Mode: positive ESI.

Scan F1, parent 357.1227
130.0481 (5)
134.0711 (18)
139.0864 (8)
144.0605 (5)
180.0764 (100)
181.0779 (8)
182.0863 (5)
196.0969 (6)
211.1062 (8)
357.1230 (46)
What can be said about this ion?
Fragments with one fitting formula: 139.0864 C7H11N2O+. Tentative formulas, best first: C14H21N4O5S+ 0.24. Elutes at 138 s.

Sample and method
Source: Homo sapiens
Mass spectrometer: maXis impact HD
Extract: 90% ethanol-water
Method: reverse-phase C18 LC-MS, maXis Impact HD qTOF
Material: stool (fecal swab)
Dataset: American Gut Phase 1 - Metabolomics
